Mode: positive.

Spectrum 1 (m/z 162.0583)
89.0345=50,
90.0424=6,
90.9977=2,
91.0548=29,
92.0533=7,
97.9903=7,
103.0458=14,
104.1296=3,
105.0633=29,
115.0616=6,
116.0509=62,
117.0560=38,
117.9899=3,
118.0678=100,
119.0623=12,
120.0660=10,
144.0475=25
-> Precursor loses H2O to 144.0475, CO2 to 118.0678. No confident formula. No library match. tR 9.6 min.

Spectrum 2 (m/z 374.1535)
105.0735=1,
128.0501=11,
129.0542=6 <C6H9O3+>,
130.0632=2,
133.0609=2 <C4H9N2O3+>,
156.0557=1,
269.1067=2,
299.1094=1 <C18H16FO3+ (CH5N3O lost)>,
314.1289=6 <C17H17FN3O2+ (C2H4O2 lost)>,
315.1208=2,
326.1399=1 <C19H20NO4+ (HFN2 lost)>,
332.1396=4 <C17H19FN3O3+ (C2H2O lost)>,
333.1426=2,
356.1393=8 <C19H19FN3O3+ (H2O lost)>,
357.1476=2,
358.1588=2,
372.1545=2,
374.1547=100 <C19H21FN3O4+ (precursor)>
-> Tentatively N-acetylciprofloxacin, CC(=O)N1CCN(c2cc3c(cc2F)c(=O)c(C(=O)O)cn3C2CC2)CC1 (C19H20FN3O4, [M+H]+). tR 10.4 min.
Ranked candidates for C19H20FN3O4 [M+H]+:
  N-acetylciprofloxacin, CC(=O)N1CCN(c2cc3c(cc2F)c(=O)c(C(=O)O)cn3C2CC2)CC1, p=68%
  not listed, p=32%

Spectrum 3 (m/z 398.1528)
134.0468=4,
182.0577=3,
266.1072=100 <C11H16N5OS+>,
267.1108=16,
268.1056=5,
314.0981=3,
398.1545=66 <C16H24N5O5S+ (precursor)>
-> Ion C16H24N5O5S+, likely [M+H]+ of C16H23N5O5S; structure open. Class: Purine nucleosides. tR 9.2 min.
Ranked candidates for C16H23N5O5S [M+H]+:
  2-Methylthioribosyl-trans-zeatin, CSc1nc(NCC=C(C)CO)c2ncn(C3OC(CO)C(O)C3O)c2n1, p=15%
  CSc1nc(NC(O)C=C(C)C)c2ncn(C3OC(CO)C(O)C3O)c2n1, p=11%
  not listed, p=74%

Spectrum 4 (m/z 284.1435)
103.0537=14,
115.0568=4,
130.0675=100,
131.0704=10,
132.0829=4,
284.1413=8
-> The ion is C16H18N3O2+. A better scan would help confirm this. Much of the strong signal is not assigned to this ion. tR 9.3 min.

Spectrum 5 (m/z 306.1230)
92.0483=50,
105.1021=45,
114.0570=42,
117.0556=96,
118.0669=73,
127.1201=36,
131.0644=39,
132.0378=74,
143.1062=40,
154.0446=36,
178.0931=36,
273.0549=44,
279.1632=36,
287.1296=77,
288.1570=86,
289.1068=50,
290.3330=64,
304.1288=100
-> Best ion formula, uncertain: C16H17N3NaO2+. Another ion of the same compound would help confirm this. Much of the strong signal is not assigned to this ion. tR 9.4 min.

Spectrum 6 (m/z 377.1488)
103.0540=4 <C8H7+>,
130.0660=7 <C9H8N+>,
256.1015=4,
257.1047=97,
258.1082=16,
274.1198=5 <C14H16N3O3+>,
282.0847=24,
283.0899=4,
300.0999=11 <C15H14N3O4+ (C2H7NO2 lost)>,
317.1190=12,
333.1386=3,
334.1582=4,
358.1540=12,
359.1639=7,
360.1233=100 <C17H18N3O6+ (NH3 lost)>,
361.1281=23,
375.1550=18,
377.1468=58 <C17H21N4O6+ (precursor)>
-> [M+H]+ of C17H20N4O6, probably Riboflavin, Cc1cc2nc3c(=O)[nH]c(=O)nc-3n(CC(O)C(O)C(O)CO)c2cc1C. Class: Pteridines and derivatives. tR 9.1 min.
Ranked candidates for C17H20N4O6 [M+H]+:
  Riboflavin, Cc1cc2nc3c(=O)[nH]c(=O)nc-3n(CC(O)C(O)C(O)CO)c2cc1C, p=73%
  Cc1cc(CC(O)C(O)C(O)CO)c2nc3[nH]c(=O)[nH]c(=O)c3nc2c1C, p=5%
  not listed, p=22%

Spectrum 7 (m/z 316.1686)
104.0511=12 <C7H6N+>,
114.0423=5,
115.0594=18,
118.0576=6,
130.0672=26 <C9H8N+>,
158.0559=5 <C5H8N3O3+>,
270.1513=38,
271.1253=10,
281.1280=6 <C17H17N2O2+ (H2O + NH3 lost)>,
283.0972=6,
286.1066=14,
287.1045=8,
288.1648=13,
297.1149=6,
298.1525=100 <C17H20N3O2+ (H2O lost)>,
299.1555=20,
300.1042=5,
314.1146=10
-> Best ion formula, uncertain: C17H22N3O3+. A better scan would help confirm this. tR 9.5 min.
Ranked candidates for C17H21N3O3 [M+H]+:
  CC(C)CC1NC(=O)C2CC3(O)c4ccccc4NC3N2C1=O, p=11%
  CC(C)CC1NC(=O)C(Cc2cn(O)c3ccccc23)NC1=O, p=4%
  CC(C)CC1NC(=O)C(C(O)c2c[nH]c3ccccc23)NC1=O, p=3%
  not listed, p=82%

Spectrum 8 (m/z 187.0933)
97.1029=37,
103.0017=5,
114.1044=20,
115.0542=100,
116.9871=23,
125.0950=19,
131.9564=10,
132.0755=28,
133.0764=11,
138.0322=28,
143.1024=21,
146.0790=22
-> Precursor loses CO2 to 143.1024. Low-mass fragments fit 97.1029 C7H13+. No confident formula. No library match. tR 10.0 min.

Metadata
Organism or sample type: Micromonospora craterilacus
Mass spectrometer: micrOTOF-Q II
Preparation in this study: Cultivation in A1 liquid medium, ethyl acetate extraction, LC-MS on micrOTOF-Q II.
Material: culture extract
Medium: A1 liquid medium
Extract: ethyl acetate
Data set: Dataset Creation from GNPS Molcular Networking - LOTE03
